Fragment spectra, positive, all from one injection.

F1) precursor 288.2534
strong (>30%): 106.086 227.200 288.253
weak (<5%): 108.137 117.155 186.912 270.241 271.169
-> Likely Lauryl diethanolamide, CCCCCCCCCCCC(=O)N(CCO)CCO or a close isomer (C16H33NO3, [M+H]+). Estimated probability 0.83. It comes off at 10.4 min.
Peak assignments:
- 288.253 C16H34NO3+ (precursor)
- 227.200 C14H27O2+ (loss of C2H7NO)
- 106.086 C4H12NO2+
Chance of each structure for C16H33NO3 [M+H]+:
- Lauryl diethanolamide, CCCCCCCCCCCC(=O)N(CCO)CCO, p=0.45
- not listed, p=0.55

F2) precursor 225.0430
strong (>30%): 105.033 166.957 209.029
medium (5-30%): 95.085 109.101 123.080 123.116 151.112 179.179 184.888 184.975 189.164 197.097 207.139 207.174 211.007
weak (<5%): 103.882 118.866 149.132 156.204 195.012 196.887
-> Unassigned. It comes off at 10.5 min.

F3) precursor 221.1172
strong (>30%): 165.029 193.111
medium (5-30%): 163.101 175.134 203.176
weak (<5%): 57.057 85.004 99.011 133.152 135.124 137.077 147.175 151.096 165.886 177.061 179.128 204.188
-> Ion formula C13H17O3+; adduct and structure open. A better scan would help confirm this. Much of the strong signal is not assigned to this ion. It comes off at 10.7 min.

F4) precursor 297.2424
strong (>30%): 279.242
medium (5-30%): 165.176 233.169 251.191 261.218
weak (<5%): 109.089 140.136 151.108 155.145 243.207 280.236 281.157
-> Ion formula C18H33O3+; adduct and structure open. A better scan would help confirm this. Much of the strong signal is not assigned to this ion. It comes off at 10.8 min.

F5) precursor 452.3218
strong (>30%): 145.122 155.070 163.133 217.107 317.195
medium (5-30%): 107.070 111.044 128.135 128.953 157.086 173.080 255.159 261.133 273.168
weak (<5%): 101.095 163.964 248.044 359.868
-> [M+NH4]+ of C22H42O8, probably Bis[2-(2-butoxyethoxy)ethyl] hexandioate, CCCCOCCOCCOC(=O)CCCCC(=O)OCCOCCOCCCC. Estimated probability 0.72. It comes off at 11.1 min.
Peak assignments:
- 217.107 C10H17O5+
- 173.080 C8H13O4+
- 163.133 C8H19O3+ (piece *OCCOCCOCCCC)
- 157.086 C8H13O3+
- 155.070 C8H11O3+
- 145.122 C8H17O2+ (piece *CCOCCOCCCC)
- 111.044 C6H7O2+
- 107.070 C4H11O3+
- 101.095 C6H13O+ (piece *CCOCCCC)
Chance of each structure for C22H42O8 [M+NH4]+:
- Bis[2-(2-butoxyethoxy)ethyl] hexandioate, CCCCOCCOCCOC(=O)CCCCC(=O)OCCOCCOCCCC, p=0.72
- bis[2-[2-(2-methylpropoxy)ethoxy]ethyl] hexanedioate, CC(C)COCCOCCOC(=O)CCCCC(=O)OCCOCCOCC(C)C, p=0.07
- bis[2-(2-butoxyethoxy)ethyl] 3-methylpentanedioate, CCCCOCCOCCOC(=O)CC(C)CC(=O)OCCOCCOCCCC, p=0.03
- not listed, p=0.18

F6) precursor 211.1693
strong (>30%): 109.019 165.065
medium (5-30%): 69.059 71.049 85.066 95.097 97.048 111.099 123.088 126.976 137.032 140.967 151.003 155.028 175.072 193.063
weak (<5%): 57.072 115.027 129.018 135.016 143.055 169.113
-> Ion formula C13H23O2+; adduct and structure open. A better scan would help confirm this. Much of the strong signal is not assigned to this ion. It comes off at 11.2 min.

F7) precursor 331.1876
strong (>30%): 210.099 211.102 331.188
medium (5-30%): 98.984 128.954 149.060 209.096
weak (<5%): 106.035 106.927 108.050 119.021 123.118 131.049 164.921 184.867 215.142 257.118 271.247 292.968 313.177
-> Best ion formula, uncertain: C18H28NaO4+. This ion alone may not settle the call. It comes off at 11.2 min.

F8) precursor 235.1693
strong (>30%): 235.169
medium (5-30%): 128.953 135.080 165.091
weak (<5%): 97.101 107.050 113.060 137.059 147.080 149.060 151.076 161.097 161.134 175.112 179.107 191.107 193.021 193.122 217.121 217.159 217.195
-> Likely formula C15H22O2 ([M+H]+, ion C15H23O2+). Estimated probability 0.96. It comes off at 11.3 min.
Peak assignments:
- 235.169 C15H23O2+ (precursor)
- 217.159 C15H21O+ (loss of H2O)
- 191.107 C12H15O2+ (loss of C3H8)
- 179.107 C11H15O2+ (loss of C4H8)
- 175.112 C12H15O+ (loss of C3H8O)
- 165.091 C10H13O2+ (loss of C5H10)
- 161.097 C11H13O+ (loss of C4H10O)
- 151.076 C9H11O2+ (loss of C6H12)
- 149.060 C9H9O2+ (loss of C6H14)
- 135.080 C9H11O+
- 113.060 C6H9O2+
- 107.050 C7H7O+
- 97.101 C7H13+

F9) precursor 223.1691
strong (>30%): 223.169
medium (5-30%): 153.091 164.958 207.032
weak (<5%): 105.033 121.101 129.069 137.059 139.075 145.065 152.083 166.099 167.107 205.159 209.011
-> Likely siloxane background ion. Estimated probability 0.95. It comes off at 11.3 min.

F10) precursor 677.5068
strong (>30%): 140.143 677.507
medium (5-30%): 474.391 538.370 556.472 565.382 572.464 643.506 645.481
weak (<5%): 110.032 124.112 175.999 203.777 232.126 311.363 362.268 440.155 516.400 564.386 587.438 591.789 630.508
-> Neutral losses: CH4O to 645.481. By mass alone: 140.143 C9H18N+. Formula candidates: C37H70N2NaO7+ (83% of fragment height). It comes off at 11.4 min.

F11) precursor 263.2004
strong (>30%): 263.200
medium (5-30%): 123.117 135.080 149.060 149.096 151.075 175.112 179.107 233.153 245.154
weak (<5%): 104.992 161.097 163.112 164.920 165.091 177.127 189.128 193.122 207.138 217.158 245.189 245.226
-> Best ion formula, uncertain: C17H27O2+. Estimated probability 0.89. It comes off at 11.5 min.
Peak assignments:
- 263.200 C17H27O2+ (precursor)
- 245.189 C17H25O+ (loss of H2O)
- 233.153 C15H21O2+ (loss of C2H6)
- 217.158 C15H21O+ (loss of C2H6O)
- 207.138 C13H19O2+ (loss of C4H8)
- 193.122 C12H17O2+ (loss of C5H10)
- 189.128 C13H17O+ (loss of C4H10O)
- 179.107 C11H15O2+ (loss of C6H12)
- 177.127 C12H17O+ (loss of C5H10O)
- 175.112 C12H15O+ (loss of C5H12O)
- 165.091 C10H13O2+ (loss of C7H14)
- 163.112 C11H15O+
- 161.097 C11H13O+
- 151.075 C9H11O2+
- 149.096 C10H13O+
- 149.060 C9H9O2+
- 135.080 C9H11O+
- 123.117 C9H15+

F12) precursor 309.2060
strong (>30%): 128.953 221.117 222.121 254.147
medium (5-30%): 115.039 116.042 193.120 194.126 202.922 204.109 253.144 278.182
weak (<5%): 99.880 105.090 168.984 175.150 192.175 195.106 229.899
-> Ion formula C18H29O4+; adduct and structure open. A better scan would help confirm this. Much of the strong signal is not assigned to this ion. It comes off at 11.5 min.

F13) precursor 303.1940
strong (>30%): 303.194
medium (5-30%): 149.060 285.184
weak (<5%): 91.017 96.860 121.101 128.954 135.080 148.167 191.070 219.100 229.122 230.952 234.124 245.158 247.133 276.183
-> Best ion formula, uncertain: C19H27O3+. Estimated probability 0.55. It comes off at 11.5 min.
Peak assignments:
- 303.194 C19H27O3+ (precursor)
- 285.184 C19H25O2+ (loss of H2O)
- 247.133 C15H19O3+ (loss of C4H8)
- 229.122 C15H17O2+ (loss of C4H10O)
- 191.070 C11H11O3+
- 149.060 C9H9O2+
- 135.080 C9H11O+
- 121.101 C9H13+

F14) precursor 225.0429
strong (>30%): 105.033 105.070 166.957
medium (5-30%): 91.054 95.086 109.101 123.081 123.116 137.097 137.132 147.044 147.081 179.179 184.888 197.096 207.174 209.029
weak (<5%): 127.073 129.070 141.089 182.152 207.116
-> By mass alone: 105.070 C8H9+, 91.054 C7H7+. It comes off at 11.5 min.

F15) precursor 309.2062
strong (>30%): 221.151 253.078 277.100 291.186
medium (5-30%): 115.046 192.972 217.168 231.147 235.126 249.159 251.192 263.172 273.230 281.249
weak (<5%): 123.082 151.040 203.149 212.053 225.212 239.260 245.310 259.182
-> Ion formula C18H29O4+; adduct and structure open. A better scan would help confirm this. Much of the strong signal is not assigned to this ion. It comes off at 11.6 min.

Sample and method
Organism or sample type: Homo sapiens
Instrument: LTQ Orbitrap Velos
Preparation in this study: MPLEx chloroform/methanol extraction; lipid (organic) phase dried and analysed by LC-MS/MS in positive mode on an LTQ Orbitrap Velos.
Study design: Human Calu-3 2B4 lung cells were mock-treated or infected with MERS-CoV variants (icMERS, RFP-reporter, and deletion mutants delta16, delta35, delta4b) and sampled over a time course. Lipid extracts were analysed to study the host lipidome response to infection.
Sample metadata: method: lipidomics, positive mode; time: 0 hours; treatment: MERS-CoV expressing RFP infection; material: Calu-3 2B4 cells
Title: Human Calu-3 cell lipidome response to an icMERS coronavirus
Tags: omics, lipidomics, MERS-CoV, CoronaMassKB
